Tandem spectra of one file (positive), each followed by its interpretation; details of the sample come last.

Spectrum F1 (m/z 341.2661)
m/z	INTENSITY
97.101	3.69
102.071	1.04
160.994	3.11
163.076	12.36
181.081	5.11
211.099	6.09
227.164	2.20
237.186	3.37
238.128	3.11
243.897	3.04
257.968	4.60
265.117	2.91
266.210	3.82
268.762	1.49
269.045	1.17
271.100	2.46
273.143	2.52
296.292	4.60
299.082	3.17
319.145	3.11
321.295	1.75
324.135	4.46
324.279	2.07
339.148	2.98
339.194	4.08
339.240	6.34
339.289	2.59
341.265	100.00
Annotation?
Best ion formula, uncertain: C20H37O4+. A better scan would help confirm this. It comes off at 404 s.

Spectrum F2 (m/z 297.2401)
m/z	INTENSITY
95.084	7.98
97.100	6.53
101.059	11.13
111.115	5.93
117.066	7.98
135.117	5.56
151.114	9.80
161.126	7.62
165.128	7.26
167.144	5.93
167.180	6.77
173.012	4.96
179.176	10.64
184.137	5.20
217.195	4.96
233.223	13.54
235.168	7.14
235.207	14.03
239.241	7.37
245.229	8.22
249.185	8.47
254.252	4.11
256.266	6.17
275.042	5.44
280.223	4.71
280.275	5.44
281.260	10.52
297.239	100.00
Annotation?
Precursor loses CH2O2 + H2O to 233.223. By mass alone: 135.117 C10H15+, 97.100 C7H13+. Formula: undetermined. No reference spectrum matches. It comes off at 404 s.

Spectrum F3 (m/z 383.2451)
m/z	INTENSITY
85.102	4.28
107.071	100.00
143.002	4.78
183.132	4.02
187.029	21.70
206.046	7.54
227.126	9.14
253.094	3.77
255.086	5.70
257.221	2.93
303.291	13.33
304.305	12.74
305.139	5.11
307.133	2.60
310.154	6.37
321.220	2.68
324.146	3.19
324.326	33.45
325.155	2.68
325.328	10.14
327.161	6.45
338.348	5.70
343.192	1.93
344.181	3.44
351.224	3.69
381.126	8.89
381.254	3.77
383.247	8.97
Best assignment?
[M+H]+ of C18H38O6S; probably 2-(2-tetradecoxyethoxy)ethyl hydrogen sulfate, CCCCCCCCCCCCCCOCCOCCOS(=O)(=O)O or a near isomer. Class: Organic sulfuric acids and derivatives. A better scan would help confirm this. (p = 0.70). It comes off at 404 s.
Peaks: 85.102: C6H13+; 107.071: C4H11O3+; 143.002: C2H7O5S+; 303.291: C18H39O3+ loss of SO3; 383.247: precursor
Chance of each structure for C18H38O6S [M+H]+: 2-(2-tetradecoxyethoxy)ethyl hydrogen sulfate, CCCCCCCCCCCCCCOCCOCCOS(=O)(=O)O 0.70; something else 0.30

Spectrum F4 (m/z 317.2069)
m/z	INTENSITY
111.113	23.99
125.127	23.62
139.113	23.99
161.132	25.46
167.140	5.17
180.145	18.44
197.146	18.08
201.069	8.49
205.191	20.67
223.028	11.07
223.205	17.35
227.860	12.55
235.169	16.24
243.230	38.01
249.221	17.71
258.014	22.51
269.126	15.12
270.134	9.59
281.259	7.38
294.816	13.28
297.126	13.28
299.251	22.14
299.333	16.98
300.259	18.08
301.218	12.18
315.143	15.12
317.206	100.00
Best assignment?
Ion formula C18H30NaO3+; adduct and structure open. Another ion of the same compound would help confirm this. Some main peaks are unassigned, so the spectrum may be mixed. It comes off at 405 s.

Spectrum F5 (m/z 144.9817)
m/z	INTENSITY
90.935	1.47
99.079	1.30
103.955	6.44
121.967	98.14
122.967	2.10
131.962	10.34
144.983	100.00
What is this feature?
Reads as inorganic or metal-containing ion. (p = 0.80). It comes off at 405 s.

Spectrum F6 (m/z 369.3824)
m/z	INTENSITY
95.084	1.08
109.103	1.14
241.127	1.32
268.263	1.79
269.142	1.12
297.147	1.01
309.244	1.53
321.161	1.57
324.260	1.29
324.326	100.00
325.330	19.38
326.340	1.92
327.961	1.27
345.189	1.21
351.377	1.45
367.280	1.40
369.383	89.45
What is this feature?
Tentatively Stearamidopropyl dimethylamine, CCCCCCCCCCCCCCCCCC(=O)NCCCN(C)C or a related isomer (C23H48N2O, [M+H]+). A better scan would help confirm this. (p = 0.60). It comes off at 406 s.
Peaks: 324.326: C21H42NO+ loss of C2H7N; 369.383: precursor
Chance of each structure for C23H48N2O [M+H]+: Stearamidopropyl dimethylamine, CCCCCCCCCCCCCCCCCC(=O)NCCCN(C)C 0.60; N-[3-(dimethylamino)propyl]-16-methylheptadecanamide, CC(C)CCCCCCCCCCCCCCC(=O)NCCCN(C)C 0.04; something else 0.36

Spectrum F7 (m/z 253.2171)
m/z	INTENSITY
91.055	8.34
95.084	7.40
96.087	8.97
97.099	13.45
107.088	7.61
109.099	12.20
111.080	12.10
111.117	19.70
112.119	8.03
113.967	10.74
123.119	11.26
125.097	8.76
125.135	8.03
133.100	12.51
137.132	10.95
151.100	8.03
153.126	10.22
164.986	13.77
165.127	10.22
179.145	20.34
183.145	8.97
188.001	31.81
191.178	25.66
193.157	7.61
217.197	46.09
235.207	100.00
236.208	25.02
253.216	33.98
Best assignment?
Best ion formula, uncertain: C16H29O2+. It comes off at 407 s.

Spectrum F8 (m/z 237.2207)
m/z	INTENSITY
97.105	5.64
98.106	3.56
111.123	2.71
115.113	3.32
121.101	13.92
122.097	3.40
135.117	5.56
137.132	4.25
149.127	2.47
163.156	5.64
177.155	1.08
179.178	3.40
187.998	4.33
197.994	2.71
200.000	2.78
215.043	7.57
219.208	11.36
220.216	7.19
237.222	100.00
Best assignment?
Likely formula C16H28O ([M+H]+, ion C16H29O+). It comes off at 409 s.

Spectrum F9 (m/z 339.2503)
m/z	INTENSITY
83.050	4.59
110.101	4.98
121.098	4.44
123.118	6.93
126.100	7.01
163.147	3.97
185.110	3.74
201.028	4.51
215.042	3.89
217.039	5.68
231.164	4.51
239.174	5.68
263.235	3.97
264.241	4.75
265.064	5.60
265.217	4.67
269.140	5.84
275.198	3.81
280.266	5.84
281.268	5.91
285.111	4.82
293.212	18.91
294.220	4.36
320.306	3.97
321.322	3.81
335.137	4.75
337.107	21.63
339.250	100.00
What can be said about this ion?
Ion formula C20H35O4+; adduct and structure open. A better scan would help confirm this. It comes off at 409 s.

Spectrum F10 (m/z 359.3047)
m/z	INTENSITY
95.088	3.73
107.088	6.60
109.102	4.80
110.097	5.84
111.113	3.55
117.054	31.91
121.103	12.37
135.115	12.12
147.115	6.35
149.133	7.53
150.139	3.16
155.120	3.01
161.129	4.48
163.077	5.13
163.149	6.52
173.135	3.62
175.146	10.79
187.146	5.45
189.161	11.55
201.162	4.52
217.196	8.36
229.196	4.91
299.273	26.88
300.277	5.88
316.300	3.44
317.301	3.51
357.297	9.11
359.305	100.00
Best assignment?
Best ion formula, uncertain: C23H39N2O+. A better scan would help confirm this. It comes off at 410 s.

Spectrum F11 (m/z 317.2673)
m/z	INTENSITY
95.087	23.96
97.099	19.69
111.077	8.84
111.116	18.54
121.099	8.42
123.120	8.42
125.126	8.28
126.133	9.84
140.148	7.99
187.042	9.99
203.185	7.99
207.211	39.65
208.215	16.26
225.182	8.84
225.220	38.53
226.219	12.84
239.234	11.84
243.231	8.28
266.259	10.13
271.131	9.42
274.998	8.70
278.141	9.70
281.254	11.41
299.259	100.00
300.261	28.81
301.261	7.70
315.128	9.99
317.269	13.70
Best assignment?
A weak lead: MG 15:0, C18H36O4, [M+H]+. (p = 0.65). It comes off at 410 s.
Peaks: 111.116: C8H15+; 207.211: C15H27+; 225.220: C15H29O+ loss of C3H8O3; 243.231: C15H31O2+ loss of C3H6O2; 299.259: C18H35O3+ loss of H2O; 317.269: precursor

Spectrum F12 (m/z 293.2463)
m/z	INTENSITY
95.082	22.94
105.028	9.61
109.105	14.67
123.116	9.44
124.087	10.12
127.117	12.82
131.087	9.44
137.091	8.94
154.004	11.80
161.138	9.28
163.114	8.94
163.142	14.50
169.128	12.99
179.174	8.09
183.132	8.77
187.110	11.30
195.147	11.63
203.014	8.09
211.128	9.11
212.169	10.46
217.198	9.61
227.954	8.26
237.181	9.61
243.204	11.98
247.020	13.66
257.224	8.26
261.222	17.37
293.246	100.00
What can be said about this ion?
Ion formula C19H33O2+; adduct and structure open. A better scan would help confirm this. It comes off at 410 s.

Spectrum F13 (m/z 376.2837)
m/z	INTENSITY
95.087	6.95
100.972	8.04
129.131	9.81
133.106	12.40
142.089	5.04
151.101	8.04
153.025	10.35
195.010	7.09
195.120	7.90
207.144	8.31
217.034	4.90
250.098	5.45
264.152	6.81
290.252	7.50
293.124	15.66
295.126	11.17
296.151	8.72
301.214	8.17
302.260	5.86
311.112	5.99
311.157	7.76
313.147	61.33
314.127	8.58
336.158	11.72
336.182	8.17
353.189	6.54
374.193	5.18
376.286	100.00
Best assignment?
Best ion formula, uncertain: C23H38NO3+. A better scan would help confirm this. It comes off at 411 s.

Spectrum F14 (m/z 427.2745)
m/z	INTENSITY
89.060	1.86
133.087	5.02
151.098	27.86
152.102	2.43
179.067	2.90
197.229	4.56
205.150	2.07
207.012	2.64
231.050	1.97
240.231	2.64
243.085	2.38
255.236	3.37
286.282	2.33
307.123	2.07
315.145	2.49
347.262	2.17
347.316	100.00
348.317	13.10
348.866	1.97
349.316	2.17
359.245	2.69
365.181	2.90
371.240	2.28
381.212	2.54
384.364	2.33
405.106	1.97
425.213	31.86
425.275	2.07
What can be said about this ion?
Tentatively 2-[2-(2-tetradecoxyethoxy)ethoxy]ethyl hydrogen sulfate, CCCCCCCCCCCCCCOCCOCCOCCOS(=O)(=O)O or a related isomer (C20H42O7S, [M+H]+). A better scan would help confirm this. (p = 0.62). It comes off at 412 s.
Peaks: 347.316: C20H43O4+ loss of SO3
Chance of each structure for C20H42O7S [M+H]+: 2-[2-(2-tetradecoxyethoxy)ethoxy]ethyl hydrogen sulfate, CCCCCCCCCCCCCCOCCOCCOCCOS(=O)(=O)O 0.62; something else 0.38

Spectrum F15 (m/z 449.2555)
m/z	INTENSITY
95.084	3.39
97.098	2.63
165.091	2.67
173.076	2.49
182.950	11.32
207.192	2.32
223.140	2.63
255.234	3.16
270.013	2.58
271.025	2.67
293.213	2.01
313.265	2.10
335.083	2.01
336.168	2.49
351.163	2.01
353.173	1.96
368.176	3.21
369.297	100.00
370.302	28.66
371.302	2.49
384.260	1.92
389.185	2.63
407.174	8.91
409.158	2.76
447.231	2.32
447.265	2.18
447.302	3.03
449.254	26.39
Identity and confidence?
Likely formula C20H42O7S ([M+Na]+, ion C20H42NaO7S+). A better scan would help confirm this. (p = 0.70). It comes off at 413 s.
Peaks: 369.297: C20H42NaO4+ loss of SO3; 449.254: precursor
Chance of each structure for C20H42O7S [M+Na]+: 2-[2-(2-tetradecoxyethoxy)ethoxy]ethyl hydrogen sulfate, CCCCCCCCCCCCCCOCCOCCOCCOS(=O)(=O)O 0.24; something else 0.76

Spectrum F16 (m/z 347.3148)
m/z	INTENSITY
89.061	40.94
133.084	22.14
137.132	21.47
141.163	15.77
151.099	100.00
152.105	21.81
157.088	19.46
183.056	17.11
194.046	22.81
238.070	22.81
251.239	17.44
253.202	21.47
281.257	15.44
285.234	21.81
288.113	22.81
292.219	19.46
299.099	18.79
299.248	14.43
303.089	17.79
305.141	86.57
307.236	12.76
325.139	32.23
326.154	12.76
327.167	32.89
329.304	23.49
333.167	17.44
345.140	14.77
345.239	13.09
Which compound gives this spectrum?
Best ion formula, uncertain: C20H43O4+. A better scan would help confirm this. Some main peaks are unassigned, so the spectrum may be mixed. It comes off at 413 s.

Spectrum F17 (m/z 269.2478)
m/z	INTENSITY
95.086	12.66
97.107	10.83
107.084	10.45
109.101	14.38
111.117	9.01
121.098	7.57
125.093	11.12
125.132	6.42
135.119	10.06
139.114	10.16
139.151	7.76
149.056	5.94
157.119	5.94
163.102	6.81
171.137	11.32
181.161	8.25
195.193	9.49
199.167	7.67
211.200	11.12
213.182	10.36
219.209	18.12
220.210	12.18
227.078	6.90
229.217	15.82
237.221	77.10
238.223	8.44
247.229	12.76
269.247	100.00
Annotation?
Likely formula C17H32O2 ([M+H]+, ion C17H33O2+). (p = 0.75). It comes off at 414 s.
Peaks: 95.086: C7H11+; 109.101: C8H13+; 111.117: C8H15+; 125.132: C9H17+; 171.137: C10H19O2+ loss of C7H14; 219.209: C16H27+ loss of CH6O2; 229.217: C14H29O2+ loss of C3H4; 237.221: C16H29O+ loss of CH4O; 269.247: precursor

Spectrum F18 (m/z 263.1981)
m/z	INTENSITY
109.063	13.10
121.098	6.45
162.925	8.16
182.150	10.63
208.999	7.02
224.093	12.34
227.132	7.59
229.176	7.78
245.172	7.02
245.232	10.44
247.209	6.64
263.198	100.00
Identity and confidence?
Best ion formula, uncertain: C15H28NaO2+. A better scan would help confirm this. It comes off at 415 s.

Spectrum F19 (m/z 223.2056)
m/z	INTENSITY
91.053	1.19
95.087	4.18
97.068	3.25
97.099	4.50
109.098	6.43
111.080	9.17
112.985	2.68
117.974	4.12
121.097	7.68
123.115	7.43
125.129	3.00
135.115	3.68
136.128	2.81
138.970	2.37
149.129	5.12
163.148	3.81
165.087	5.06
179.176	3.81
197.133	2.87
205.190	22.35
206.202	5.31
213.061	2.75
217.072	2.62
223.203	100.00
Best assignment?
Likely formula C15H26O ([M+H]+, ion C15H27O+). It comes off at 415 s.

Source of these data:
Organism: Homo sapiens
Mass spectrometer: maXis
Preparation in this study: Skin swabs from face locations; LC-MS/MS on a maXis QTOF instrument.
Sample: time: day 14, 88 hours after use; material: facial skin swab; treatment: Colgate facial cleanser
Dataset: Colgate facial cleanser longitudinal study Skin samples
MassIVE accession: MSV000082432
